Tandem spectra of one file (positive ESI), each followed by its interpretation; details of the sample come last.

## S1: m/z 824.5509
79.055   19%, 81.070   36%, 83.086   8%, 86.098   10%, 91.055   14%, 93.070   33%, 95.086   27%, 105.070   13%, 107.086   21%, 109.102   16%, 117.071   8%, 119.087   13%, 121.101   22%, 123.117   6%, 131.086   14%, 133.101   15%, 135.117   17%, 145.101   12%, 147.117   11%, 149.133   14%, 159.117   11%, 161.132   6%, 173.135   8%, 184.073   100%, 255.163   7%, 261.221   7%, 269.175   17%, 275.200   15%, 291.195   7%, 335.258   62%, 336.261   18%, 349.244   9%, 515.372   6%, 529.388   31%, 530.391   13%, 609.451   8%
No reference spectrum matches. No confident formula. Small ions: 161.132 C12H17+, 159.117 C12H15+, 149.133 C11H17+, 147.117 C11H15+, 145.101 C11H13+, 135.117 C10H15+, 133.101 C10H13+, 131.086 C10H11+, 123.117 C9H15+, 121.101 C9H13+, 109.102 C8H13+, 107.086 C8H11+, 105.070 C8H9+, 95.086 C7H11+, 93.070 C7H9+, 91.055 C7H7+, 83.086 C6H11+, 81.070 C6H9+, 79.055 C6H7+. Retention time: 5.7 min.

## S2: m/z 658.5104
81.070   1%, 83.086   3%, 85.102   15% (C6H13+), 86.105   1%, 87.045   7% (C4H7O2+), 89.060   100% (C4H9O2+), 90.064   5%, 97.102   5% (C7H13+), 99.117   2%, 107.070   3%, 111.117   2%, 113.133   1%, 117.091   8% (C6H13O2+), 125.133   1%, 127.148   1%, 131.070   3%, 133.086   55% (C6H13O3+), 134.089   4%, 135.101   1%, 161.117   2%, 175.097   1%, 177.112   19% (C8H17O4+), 178.115   2%, 183.210   2%, 221.139   3%, 227.236   2%, 271.263   6% (C17H35O2+), 272.267   1%, 283.175   1%, 315.289   3%, 447.345   2%, 459.279   2%, 519.405   2%, 641.482   3%, 642.493   2%, 658.513   2% (C33H72NO11+ precursor)
[M+NH4]+ of C33H68O11; a weak lead is C13-Alcohol-10-ethoxylate, CCCCCCCCCCCCCOCCOCCOCCOCCOCCOCCOCCOCCOCCOCCO or something close to it. Class: Organooxygen compounds. Retention time: 5.6 min.
Possible structures for C33H68O11 [M+NH4]+ (probability): C13-Alcohol-10-ethoxylate, CCCCCCCCCCCCCOCCOCCOCCOCCOCCOCCOCCOCCOCCOCCO (41%); CC(C)CCCCCCCCCCOCCOCCOCCOCCOCCOCCOCCOCCOCCOCCO (5%); other (54%)

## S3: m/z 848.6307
83.086   4% (C6H11+), 85.102   14% (C6H13+), 86.097   1%, 87.045   15% (C4H7O2+), 89.060   100% (C4H9O2+), 90.064   4%, 97.102   5% (C7H13+), 99.117   2%, 107.071   2%, 111.117   3%, 113.133   1%, 117.091   11% (C6H13O2+), 125.133   1%, 131.070   4% (C6H11O3+), 133.086   56% (C6H13O3+), 134.089   4%, 135.101   1%, 161.117   3%, 175.096   3%, 177.112   17% (C8H17O4+), 178.116   2%, 184.073   6%, 197.226   1%, 221.139   2%, 241.253   1%, 283.174   1%, 285.279   4%, 329.305   3%, 447.348   3%, 573.488   1%, 665.436   2%, 666.437   1%, 831.594   1%, 848.633   2% (C42H90NO15+ precursor)
Likely formula C42H86O15 ([M+NH4]+, ion C42H90NO15+). Class: Organooxygen compounds. Retention time: 5.7 min.
Possible structures for C42H86O15 [M+NH4]+ (probability): CCCCCCCCCCCCCCOCCOCCOCCOCCOCCOCCOCCOCCOCCOCCOCCOCCOCCOCCO (47%); other (53%)

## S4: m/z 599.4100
81.070   30% (C6H9+), 83.086   15% (C6H11+), 87.045   16% (C4H7O2+), 93.070   32% (C7H9+), 95.086   34% (C7H11+), 97.065   16% (C6H9O+), 105.070   25% (C8H9+), 107.086   35% (C8H11+), 109.101   24% (C8H13+), 119.086   40% (C9H11+), 121.101   46% (C9H13+), 123.081   16% (C8H11O+), 131.086   16% (C10H11+), 133.101   30% (C10H13+), 135.081   15% (C9H11O+), 135.117   16% (C10H15+), 143.086   18% (C11H11+), 145.101   42% (C11H13+), 147.080   21% (C10H11O+), 147.117   17% (C11H15+), 151.075   14% (C9H11O2+), 157.101   33% (C12H13+), 159.117   26% (C12H15+), 165.091   53% (C10H13O2+), 171.117   24% (C13H15+), 173.132   17% (C13H17+), 181.122   21% (C11H17O2+), 183.117   15% (C14H15+), 185.133   16% (C14H17+), 197.133   16% (C15H17+), 203.143   24% (C14H19O+), 209.133   16% (C16H17+), 221.153   100% (C14H21O2+), 222.160   14%, 299.201   16% (C20H27O2+), 352.239   20% (C24H32O2+•)
Tentative composition C40H55O4+. Retention time: 5.7 min.

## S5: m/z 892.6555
83.086   4% (C6H11+), 85.102   17% (C6H13+), 87.045   17% (C4H7O2+), 89.060   100% (C4H9O2+), 90.064   5%, 97.102   5% (C7H13+), 99.118   3%, 107.072   3%, 111.117   3%, 117.091   11% (C6H13O2+), 125.133   1%, 131.070   4% (C6H11O3+), 133.086   52% (C6H13O3+), 134.091   3%, 135.103   2%, 161.119   2%, 175.097   3%, 177.112   16% (C8H17O4+), 184.076   2%, 221.142   2%, 283.178   1%, 285.279   3%, 329.311   2%, 447.346   3%, 537.397   3%
[M+NH4]+ of C44H90O16; a weak lead is CCCCCCCCCCCCCCOCCOCCOCCOCCOCCOCCOCCOCCOCCOCCOCCOCCOCCOCCOCCO or something close to it. Retention time: 5.7 min.
Possible structures for C44H90O16 [M+NH4]+ (probability): CCCCCCCCCCCCCCOCCOCCOCCOCCOCCOCCOCCOCCOCCOCCOCCOCCOCCOCCOCCO (33%); other (67%)

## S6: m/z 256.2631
81.071   1%, 83.087   1%, 85.103   1%, 88.076   10% (C4H10NO+), 95.086   1% (C7H11+), 97.103   1%, 102.092   6% (C5H12NO+), 109.103   1%, 116.109   2%, 121.102   1% (C9H13+), 130.124   1%, 256.263   100% (C16H34NO+ precursor)
Likely formula C16H33NO ([M+H]+, ion C16H34NO+). A better scan would help confirm this. Retention time: 5.7 min.

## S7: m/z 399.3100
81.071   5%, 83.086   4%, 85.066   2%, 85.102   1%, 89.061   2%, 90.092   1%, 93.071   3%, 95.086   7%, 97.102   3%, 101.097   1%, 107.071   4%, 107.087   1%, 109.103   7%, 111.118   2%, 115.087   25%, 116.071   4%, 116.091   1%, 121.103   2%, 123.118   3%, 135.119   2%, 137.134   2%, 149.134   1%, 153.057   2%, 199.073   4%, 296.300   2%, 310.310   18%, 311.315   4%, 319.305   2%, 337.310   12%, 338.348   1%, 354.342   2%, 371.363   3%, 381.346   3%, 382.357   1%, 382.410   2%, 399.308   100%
Tentative composition C21H44NaO5+. Another ion of the same compound would help confirm this. Retention time: 5.7 min.

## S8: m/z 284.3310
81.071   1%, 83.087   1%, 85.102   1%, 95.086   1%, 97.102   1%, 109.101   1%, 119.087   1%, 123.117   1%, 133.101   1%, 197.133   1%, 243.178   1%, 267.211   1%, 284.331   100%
Composition C19H42N+; not identified further. A better scan would help confirm this. Retention time: 5.7 min.

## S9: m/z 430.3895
81.070   1%, 83.086   1%, 85.102   1%, 95.086   2%, 97.101   1%, 109.101   1%, 311.294   100% (C20H39O2+), 312.297   28%, 313.300   2%, 430.389   24% (C25H52NO4+ precursor)
[M]+ of C25H52NO4; a weak lead is bis(2-hydroxyethyl)-methyl-(2-octadecanoyloxyethyl)azanium, CCCCCCCCCCCCCCCCCC(=O)OCC[N+](C)(CCO)CCO or something close to it. Retention time: 5.7 min.
Possible structures (probability): bis(2-hydroxyethyl)-methyl-(2-octadecanoyloxyethyl)azanium, CCCCCCCCCCCCCCCCCC(=O)OCC[N+](C)(CCO)CCO as [M]+ (62%); 2-(2-prop-2-enoxyethoxy)ethyl octadecanoate, C=CCOCCOCCOC(=O)CCCCCCCCCCCCCCCCC as [M+NH4]+ (4%); 2-[2-[2-(methylamino)ethoxy]ethoxy]ethyl octadecanoate, CCCCCCCCCCCCCCCCCC(=O)OCCOCCOCCNC as [M+H]+ (3%); other (31%)

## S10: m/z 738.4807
79.055   43% (C6H7+), 81.070   55% (C6H9+), 83.086   12% (C6H11+), 91.055   26% (C7H7+), 93.070   58% (C7H9+), 95.050   11% (C6H7O+), 95.086   51% (C7H11+), 105.070   26% (C8H9+), 107.086   26% (C8H11+), 109.101   24% (C8H13+), 119.086   20% (C9H11+), 120.966   20%, 121.101   21% (C9H13+), 123.117   11% (C9H15+), 129.070   11% (C10H9+), 133.101   18% (C10H13+), 135.117   16% (C10H15+), 145.101   13% (C11H13+), 147.117   47% (C11H15+), 161.132   19% (C12H17+), 164.008   22%, 171.117   31% (C13H15+), 189.127   12% (C13H17O+), 207.138   27% (C13H19O2+), 261.221   10% (C18H29O+), 281.174   68% (C16H25O4+), 282.178   17%, 306.279   19% (C20H36NO+), 335.258   70% (C21H35O3+), 336.261   17%, 337.273   8% (C21H37O3+), 541.389   100% (C34H53O5+), 542.392   48%, 551.503   12%, 597.484   13%, 599.503   72%
Tentative composition C40H68NO11+. Another ion of the same compound would help confirm this. Retention time: 5.7 min.

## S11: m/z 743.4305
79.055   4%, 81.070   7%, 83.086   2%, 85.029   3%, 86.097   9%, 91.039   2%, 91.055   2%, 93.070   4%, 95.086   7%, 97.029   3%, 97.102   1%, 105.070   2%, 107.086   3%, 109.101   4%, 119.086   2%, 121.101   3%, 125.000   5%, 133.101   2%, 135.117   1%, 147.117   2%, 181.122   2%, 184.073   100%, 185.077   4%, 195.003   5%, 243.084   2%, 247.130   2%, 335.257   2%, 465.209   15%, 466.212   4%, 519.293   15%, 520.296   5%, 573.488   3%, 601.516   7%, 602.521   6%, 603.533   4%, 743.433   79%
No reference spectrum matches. No confident formula. Small ions: 95.086 C7H11+, 86.097 C5H12N+, 81.070 C6H9+. Retention time: 5.7 min.

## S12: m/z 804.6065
81.070   5% (C6H9+), 83.086   4% (C6H11+), 85.102   16% (C6H13+), 86.097   16%, 87.045   13% (C4H7O2+), 89.060   100% (C4H9O2+), 90.064   5%, 93.070   2%, 95.086   5% (C7H11+), 97.102   6% (C7H13+), 99.117   2%, 107.071   3%, 109.101   2%, 111.117   3%, 117.091   10% (C6H13O2+), 125.132   2%, 131.070   4%, 133.086   57% (C6H13O3+), 134.089   4%, 146.982   37%, 161.117   3%, 175.096   3%, 177.112   18% (C8H17O4+), 184.073   4%, 221.138   3%, 241.252   2%, 285.279   5% (C18H37O2+), 329.304   3%, 447.348   3%, 599.504   2%, 621.485   15%, 622.488   7%, 623.498   5%, 745.477   8%, 746.483   5%, 747.491   3%
Likely formula C40H82O14 ([M+NH4]+, ion C40H86NO14+). Class: Organooxygen compounds. A better scan would help confirm this. Retention time: 5.7 min.
Possible structures for C40H82O14 [M+NH4]+ (probability): CCCCCCCCCCCCCCOCCOCCOCCOCCOCCOCCOCCOCCOCCOCCOCCOCCOCCO (40%); other (60%)

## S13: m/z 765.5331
79.055   1%, 81.070   3% (C6H9+), 83.086   1% (C6H11+), 85.102   1% (C6H13+), 93.070   1% (C7H9+), 95.086   3% (C7H11+), 97.102   1% (C7H13+), 107.086   1% (C8H11+), 109.102   2% (C8H13+), 121.103   1%, 123.117   1% (C9H15+), 135.119   1%, 147.119   1%, 184.076   1%, 195.003   2%, 335.256   1%, 575.503   6%, 576.506   5%, 577.517   7%, 578.519   1%, 765.533   100% (C38H78NaO13+ precursor)
[M+Na]+ of C38H78O13; a weak lead is CCCCCCCCCCCCCCOCCOCCOCCOCCOCCOCCOCCOCCOCCOCCOCCOCCO or something close to it. Another ion of the same compound would help confirm this. Retention time: 5.7 min.

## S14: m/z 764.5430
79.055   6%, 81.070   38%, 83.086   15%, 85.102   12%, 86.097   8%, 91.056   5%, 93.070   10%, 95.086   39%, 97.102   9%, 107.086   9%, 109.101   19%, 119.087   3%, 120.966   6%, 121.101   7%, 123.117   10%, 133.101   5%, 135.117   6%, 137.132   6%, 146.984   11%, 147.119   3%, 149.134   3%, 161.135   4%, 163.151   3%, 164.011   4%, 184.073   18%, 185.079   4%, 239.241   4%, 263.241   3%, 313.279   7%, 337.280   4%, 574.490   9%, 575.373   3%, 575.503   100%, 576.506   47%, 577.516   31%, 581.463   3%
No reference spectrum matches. No confident formula. Small ions: 137.132 C10H17+, 135.117 C10H15+, 123.117 C9H15+, 121.101 C9H13+, 109.101 C8H13+, 107.086 C8H11+, 97.102 C7H13+, 95.086 C7H11+, 93.070 C7H9+, 86.097 C5H12N+, 85.102 C6H13+, 83.086 C6H11+, 81.070 C6H9+, 79.055 C6H7+. Retention time: 5.6 min.

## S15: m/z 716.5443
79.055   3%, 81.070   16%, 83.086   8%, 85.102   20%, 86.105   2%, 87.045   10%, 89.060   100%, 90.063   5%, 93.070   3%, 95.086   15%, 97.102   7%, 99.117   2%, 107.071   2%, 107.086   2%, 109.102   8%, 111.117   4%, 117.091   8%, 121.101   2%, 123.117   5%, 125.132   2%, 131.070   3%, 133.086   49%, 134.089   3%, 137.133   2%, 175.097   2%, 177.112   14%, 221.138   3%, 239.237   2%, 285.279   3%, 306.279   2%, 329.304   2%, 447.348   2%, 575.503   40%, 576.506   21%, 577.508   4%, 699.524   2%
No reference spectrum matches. No confident formula. Small ions: 133.086 C6H13O3+, 117.091 C6H13O2+, 109.102 C8H13+, 97.102 C7H13+, 95.086 C7H11+, 89.060 C4H9O2+, 87.045 C4H7O2+, 85.102 C6H13+, 83.086 C6H11+, 81.070 C6H9+. Retention time: 5.7 min.

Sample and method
Organism or sample type: Zea mays
Acquired on: Q-Exactive
Health: infected
Method: Q-Exactive LC-MS/MS
Data set: 3D-Maize I
